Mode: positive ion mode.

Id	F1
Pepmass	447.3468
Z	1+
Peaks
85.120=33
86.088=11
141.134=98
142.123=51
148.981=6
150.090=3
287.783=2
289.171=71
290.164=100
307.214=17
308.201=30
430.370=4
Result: Ion formula C28H47O4+; adduct and structure open. A better scan would help confirm this. Much of the strong signal is not assigned to this ion. RT = 1659 s

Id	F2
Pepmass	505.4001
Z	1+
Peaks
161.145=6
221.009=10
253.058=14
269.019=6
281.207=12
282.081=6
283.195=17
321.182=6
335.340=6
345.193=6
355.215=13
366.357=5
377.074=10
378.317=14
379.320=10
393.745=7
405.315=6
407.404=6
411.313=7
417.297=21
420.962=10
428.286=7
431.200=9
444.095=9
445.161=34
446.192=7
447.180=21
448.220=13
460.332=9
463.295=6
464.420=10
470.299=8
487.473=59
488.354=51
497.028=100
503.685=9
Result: Tentative composition C30H53N2O4+. A better scan would help confirm this. RT = 1665 s

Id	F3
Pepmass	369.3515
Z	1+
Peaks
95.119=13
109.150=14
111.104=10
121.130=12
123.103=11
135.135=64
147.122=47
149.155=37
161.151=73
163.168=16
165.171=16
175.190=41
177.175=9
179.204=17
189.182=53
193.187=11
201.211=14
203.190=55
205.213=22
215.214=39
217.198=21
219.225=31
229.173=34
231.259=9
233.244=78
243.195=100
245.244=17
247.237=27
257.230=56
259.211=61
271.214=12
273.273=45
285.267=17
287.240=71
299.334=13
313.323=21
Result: Ion formula C27H45+; adduct and structure open. A better scan would help confirm this. Much of the strong signal is not assigned to this ion. RT = 1678 s

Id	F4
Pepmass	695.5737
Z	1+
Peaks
135.117=2
147.117=3
161.133=4
327.230=100 = C20H32NaO2+
328.234=10
369.352=9 = C27H45+
695.576=77 = C47H76NaO2+ (precursor)
Result: Probably CE 20:4, C47H76O2, as [M+Na]+. Confidence 0.80. RT = 1679 s

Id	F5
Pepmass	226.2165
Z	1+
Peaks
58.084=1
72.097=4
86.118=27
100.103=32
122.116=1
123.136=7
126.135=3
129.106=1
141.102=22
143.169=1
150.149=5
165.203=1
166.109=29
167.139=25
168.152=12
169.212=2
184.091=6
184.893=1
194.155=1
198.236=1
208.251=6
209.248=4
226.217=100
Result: Tentative composition C14H28NO+. A better scan would help confirm this. Much of the strong signal is not assigned to this ion. RT = 1679 s

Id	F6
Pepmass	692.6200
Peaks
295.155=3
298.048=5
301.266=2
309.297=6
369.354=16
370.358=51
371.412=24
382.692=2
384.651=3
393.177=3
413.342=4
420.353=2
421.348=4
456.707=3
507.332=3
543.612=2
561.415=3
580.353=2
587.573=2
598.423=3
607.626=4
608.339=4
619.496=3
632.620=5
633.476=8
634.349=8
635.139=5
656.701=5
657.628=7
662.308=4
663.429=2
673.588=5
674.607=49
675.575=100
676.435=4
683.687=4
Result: Tentative composition C43H82NO5+. RT = 1683 s

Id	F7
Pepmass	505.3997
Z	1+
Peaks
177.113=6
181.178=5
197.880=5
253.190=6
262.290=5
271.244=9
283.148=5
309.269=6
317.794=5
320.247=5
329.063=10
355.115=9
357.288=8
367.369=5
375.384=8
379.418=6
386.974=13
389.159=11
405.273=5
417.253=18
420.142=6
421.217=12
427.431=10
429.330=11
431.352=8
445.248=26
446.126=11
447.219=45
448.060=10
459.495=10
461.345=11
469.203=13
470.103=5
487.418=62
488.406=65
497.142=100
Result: Tentative composition C30H53N2O4+. A better scan would help confirm this. RT = 1685 s

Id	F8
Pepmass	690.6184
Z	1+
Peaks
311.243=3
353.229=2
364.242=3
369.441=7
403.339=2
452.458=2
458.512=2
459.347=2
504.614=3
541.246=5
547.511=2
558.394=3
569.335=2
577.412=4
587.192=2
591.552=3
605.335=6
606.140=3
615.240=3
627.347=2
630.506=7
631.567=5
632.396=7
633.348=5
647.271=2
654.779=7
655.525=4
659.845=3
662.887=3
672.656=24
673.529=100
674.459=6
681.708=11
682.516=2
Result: Tentative composition C47H80NO2+. A better scan would help confirm this. RT = 1689 s

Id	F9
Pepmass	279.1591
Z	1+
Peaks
114.927=2
149.024=100 = C8H5O3+
153.181=2
Result: Ion C16H23O4+, likely [M+H]+ of C16H22O4; structure open. Class: Benzene and substituted derivatives. Confidence 0.83. RT = 1703 s.
Candidates for C16H22O4 [M+H]+, with the chance of each: 0.30 Dibutyl phthalate, CCCCOC(=O)c1ccccc1C(=O)OCCCC; 0.07 Diisobutyl phthalate, CC(C)COC(=O)c1ccccc1C(=O)OCC(C)C; 0.06 Octyl hydrogen phthalate, CCCCCCCCOC(=O)c1ccccc1C(=O)O; 0.57 something else

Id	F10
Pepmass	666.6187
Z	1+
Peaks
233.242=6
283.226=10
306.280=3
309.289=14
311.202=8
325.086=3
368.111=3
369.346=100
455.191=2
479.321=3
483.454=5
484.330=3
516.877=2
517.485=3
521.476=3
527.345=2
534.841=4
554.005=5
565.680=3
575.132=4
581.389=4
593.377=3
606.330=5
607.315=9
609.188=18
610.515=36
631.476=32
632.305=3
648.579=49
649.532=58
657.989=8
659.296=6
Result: Tentative composition C45H80NO2+. Much of the strong signal is not assigned to this ion. RT = 1707 s

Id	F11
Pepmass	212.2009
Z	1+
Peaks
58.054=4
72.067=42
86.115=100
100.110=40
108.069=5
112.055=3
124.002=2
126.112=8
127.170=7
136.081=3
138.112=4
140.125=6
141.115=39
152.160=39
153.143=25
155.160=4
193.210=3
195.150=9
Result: Ion C13H26NO+, likely [M+H]+ of C13H25NO; structure open. Much of the strong signal is not assigned to this ion. RT = 1718 s

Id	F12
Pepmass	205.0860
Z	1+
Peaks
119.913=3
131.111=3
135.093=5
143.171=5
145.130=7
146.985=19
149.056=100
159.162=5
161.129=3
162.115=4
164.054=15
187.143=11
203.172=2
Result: Tentative composition C12H13O3+. A better scan would help confirm this. Much of the strong signal is not assigned to this ion. RT = 1720 s

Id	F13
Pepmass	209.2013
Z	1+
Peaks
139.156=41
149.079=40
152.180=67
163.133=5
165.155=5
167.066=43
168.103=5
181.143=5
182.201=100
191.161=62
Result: Ion formula C13H25N2+; adduct and structure open. A better scan would help confirm this. RT = 1722 s

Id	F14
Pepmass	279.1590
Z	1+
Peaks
149.024=100 = C8H5O3+
Result: Ion C16H23O4+, likely [M+H]+ of C16H22O4; structure open. Class: Benzene and substituted derivatives. Confidence 0.84. RT = 1723 s.
Candidates for C16H22O4 [M+H]+, with the chance of each: 0.30 Dibutyl phthalate, CCCCOC(=O)c1ccccc1C(=O)OCCCC; 0.06 Diisobutyl phthalate, CC(C)COC(=O)c1ccccc1C(=O)OCC(C)C; 0.06 Octyl hydrogen phthalate, CCCCCCCCOC(=O)c1ccccc1C(=O)O; 0.58 something else

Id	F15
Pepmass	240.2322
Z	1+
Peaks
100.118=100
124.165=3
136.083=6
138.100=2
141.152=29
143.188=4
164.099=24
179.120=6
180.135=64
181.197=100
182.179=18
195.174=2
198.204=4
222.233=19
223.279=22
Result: Tentative composition C15H30NO+. A better scan would help confirm this. RT = 1726 s

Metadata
Organism or sample type: Homo sapiens
MS platform: LTQ Velos ETD
Clinical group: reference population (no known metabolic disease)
Material: cerebrospinal fluid
Method: lipidomics LC-MS/MS positive mode
Data set: Undiagnosed Disease Network Study Results, CSF lipidomics and metabolomics
Tags: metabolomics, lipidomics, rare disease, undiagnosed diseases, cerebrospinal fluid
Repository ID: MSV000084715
